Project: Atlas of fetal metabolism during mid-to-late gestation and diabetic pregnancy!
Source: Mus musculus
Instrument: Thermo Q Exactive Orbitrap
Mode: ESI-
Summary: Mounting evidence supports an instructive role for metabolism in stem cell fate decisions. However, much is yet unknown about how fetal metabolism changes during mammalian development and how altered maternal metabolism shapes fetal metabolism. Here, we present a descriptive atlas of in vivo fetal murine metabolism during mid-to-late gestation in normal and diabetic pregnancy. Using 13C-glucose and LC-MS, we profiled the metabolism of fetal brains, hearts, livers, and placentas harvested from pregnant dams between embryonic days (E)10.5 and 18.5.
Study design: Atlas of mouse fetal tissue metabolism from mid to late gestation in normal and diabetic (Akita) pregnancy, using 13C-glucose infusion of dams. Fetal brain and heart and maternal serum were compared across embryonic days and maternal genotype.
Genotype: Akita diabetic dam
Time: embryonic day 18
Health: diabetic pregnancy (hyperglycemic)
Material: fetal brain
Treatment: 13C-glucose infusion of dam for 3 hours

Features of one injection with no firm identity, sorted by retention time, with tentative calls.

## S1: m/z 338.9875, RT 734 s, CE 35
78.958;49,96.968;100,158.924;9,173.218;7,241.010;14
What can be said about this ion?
Ion formula C6H13O12P2-; adduct and structure open. A better scan would help confirm this. Much of the strong signal is not assigned to this ion.

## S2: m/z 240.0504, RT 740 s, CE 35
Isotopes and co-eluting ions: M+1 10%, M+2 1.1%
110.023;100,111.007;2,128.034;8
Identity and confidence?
Ion formula C10H10NO6-; adduct and structure open. A better scan would help confirm this. Estimated probability 0.96.

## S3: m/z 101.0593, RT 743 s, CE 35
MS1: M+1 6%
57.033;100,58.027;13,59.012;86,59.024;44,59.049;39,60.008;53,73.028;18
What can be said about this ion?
Mass differences fit C2H4 to 73.028, C2H2O to 59.049, C3H6 to 59.012.

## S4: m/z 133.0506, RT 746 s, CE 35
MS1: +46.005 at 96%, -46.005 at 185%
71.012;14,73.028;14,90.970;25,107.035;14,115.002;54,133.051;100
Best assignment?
Ion formula probably C5H9O4-. A better scan would help confirm this.

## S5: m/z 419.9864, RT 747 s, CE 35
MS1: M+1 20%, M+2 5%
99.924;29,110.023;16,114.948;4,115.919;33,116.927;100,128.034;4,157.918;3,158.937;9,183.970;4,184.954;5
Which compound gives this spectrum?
Likely inorganic or metal-containing ion. Estimated probability 0.80.

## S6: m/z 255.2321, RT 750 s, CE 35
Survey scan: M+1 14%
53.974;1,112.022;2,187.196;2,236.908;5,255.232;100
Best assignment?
Ion formula probably C16H31O2-.

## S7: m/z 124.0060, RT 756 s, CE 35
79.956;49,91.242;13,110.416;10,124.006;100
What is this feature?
Likely inorganic or metal-containing ion. A better scan would help confirm this. Estimated probability 0.76.

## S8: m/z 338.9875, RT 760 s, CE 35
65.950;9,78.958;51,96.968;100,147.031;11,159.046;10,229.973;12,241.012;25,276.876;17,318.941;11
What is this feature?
Ion formula C6H13O12P2-; adduct and structure open. A better scan would help confirm this. Much of the strong signal is not assigned to this ion.

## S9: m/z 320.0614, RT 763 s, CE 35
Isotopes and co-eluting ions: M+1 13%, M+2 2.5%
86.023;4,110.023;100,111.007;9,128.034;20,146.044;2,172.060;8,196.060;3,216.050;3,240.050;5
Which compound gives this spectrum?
Ion formula probably C11H14NO10-. This ion alone may not settle the call. Estimated probability 0.74.

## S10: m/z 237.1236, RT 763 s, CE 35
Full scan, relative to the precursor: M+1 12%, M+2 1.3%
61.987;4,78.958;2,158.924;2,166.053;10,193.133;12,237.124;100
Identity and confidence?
Ion formula probably C12H17N2O3-. A better scan would help confirm this.

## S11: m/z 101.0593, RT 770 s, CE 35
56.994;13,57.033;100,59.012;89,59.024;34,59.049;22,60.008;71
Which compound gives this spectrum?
Mass differences fit C3H6 to 59.012. The spectrum may be mixed.

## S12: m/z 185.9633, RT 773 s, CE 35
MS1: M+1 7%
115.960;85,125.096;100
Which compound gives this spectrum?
Likely inorganic or metal-containing ion. A better scan would help confirm this. Estimated probability 0.78.

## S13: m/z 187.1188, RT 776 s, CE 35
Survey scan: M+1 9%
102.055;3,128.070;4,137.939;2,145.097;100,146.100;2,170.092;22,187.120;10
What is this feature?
Tentatively Homoarginine, N=C(N)NCCCCC(N)C(=O)O (C7H16N4O2, [M-H]-).

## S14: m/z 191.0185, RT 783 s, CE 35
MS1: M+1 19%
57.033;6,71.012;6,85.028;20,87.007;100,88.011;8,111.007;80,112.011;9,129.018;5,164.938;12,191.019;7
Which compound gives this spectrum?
Ion formula C6H7O7-; adduct and structure open. A better scan would help confirm this. Much of the strong signal is not assigned to this ion.

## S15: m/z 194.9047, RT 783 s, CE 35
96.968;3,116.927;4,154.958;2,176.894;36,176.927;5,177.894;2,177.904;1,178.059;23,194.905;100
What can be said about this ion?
Likely inorganic or metal-containing ion. Estimated probability 0.80.

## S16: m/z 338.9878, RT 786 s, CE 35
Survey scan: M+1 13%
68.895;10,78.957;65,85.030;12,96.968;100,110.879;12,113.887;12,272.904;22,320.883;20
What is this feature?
Ion formula C6H13O12P2-; adduct and structure open. A better scan would help confirm this. Much of the strong signal is not assigned to this ion.

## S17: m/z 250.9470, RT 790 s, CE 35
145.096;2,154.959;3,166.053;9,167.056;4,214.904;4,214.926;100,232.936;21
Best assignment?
Likely inorganic or metal-containing ion. Estimated probability 0.80.

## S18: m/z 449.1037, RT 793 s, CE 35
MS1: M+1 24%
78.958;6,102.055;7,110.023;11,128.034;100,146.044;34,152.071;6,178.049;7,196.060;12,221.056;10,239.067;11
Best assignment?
Ion formula probably C16H21N2O13-.

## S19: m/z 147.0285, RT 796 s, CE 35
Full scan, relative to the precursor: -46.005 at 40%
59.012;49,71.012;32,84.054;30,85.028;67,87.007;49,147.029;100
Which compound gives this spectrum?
Ion formula C5H7O5-; adduct and structure open.

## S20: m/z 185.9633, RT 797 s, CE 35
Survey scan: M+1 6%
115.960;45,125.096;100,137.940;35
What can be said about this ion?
Likely inorganic or metal-containing ion. A better scan would help confirm this. Estimated probability 0.78.

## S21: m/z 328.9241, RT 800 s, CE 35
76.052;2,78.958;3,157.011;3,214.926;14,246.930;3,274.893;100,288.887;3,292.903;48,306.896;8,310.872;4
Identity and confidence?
Likely inorganic or metal-containing ion. Estimated probability 0.80.

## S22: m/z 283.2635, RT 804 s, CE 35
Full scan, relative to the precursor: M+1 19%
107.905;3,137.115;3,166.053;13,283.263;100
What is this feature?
Ion formula C18H35O2-; adduct and structure open.

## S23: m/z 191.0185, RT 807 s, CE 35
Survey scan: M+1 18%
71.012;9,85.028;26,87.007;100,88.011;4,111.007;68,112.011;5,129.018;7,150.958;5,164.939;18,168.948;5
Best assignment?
Ion formula C6H7O7-; adduct and structure open. A better scan would help confirm this. Much of the strong signal is not assigned to this ion.

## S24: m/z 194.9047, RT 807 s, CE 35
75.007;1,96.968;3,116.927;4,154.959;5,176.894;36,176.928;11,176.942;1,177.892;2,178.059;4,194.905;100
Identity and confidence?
Likely inorganic or metal-containing ion. Estimated probability 0.80.

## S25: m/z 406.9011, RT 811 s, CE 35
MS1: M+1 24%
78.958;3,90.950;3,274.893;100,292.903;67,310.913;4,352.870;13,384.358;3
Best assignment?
Likely inorganic or metal-containing ion. Estimated probability 0.80.

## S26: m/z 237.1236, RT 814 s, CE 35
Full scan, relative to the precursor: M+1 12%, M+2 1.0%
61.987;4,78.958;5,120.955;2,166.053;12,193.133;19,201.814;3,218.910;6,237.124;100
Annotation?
Formula candidates: C12H17N2O3- (score 0.55, explains 45%). Mass differences fit CO2 to 193.133.

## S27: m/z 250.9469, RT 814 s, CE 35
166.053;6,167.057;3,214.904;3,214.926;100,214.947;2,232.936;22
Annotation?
Likely inorganic or metal-containing ion. Estimated probability 0.80.

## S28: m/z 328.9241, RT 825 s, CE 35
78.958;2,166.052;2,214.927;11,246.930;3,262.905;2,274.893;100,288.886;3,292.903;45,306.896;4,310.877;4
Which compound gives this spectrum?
Likely inorganic or metal-containing ion. Estimated probability 0.80.

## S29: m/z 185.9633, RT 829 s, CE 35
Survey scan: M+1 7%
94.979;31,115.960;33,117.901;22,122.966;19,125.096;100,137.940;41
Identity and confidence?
Likely inorganic or metal-containing ion. A better scan would help confirm this. Estimated probability 0.78.

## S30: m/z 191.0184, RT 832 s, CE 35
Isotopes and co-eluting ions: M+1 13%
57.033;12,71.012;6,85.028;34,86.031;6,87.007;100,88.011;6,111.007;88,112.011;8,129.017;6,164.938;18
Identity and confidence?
Ion formula C6H7O7-; adduct and structure open. A better scan would help confirm this.

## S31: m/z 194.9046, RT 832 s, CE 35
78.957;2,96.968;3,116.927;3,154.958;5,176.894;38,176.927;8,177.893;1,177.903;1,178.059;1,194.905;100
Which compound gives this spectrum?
Likely inorganic or metal-containing ion. Estimated probability 0.80.

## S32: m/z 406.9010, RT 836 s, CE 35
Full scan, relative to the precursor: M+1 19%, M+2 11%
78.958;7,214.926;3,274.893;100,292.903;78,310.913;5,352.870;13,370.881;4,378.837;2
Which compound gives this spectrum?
Likely inorganic or metal-containing ion. Estimated probability 0.80.

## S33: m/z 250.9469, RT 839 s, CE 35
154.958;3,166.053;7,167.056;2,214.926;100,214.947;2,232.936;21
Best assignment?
Likely inorganic or metal-containing ion. Estimated probability 0.80.

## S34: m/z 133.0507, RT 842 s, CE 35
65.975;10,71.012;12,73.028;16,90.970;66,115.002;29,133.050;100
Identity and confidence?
Ion formula probably C5H9O4-. A better scan would help confirm this. The spectrum may be mixed.
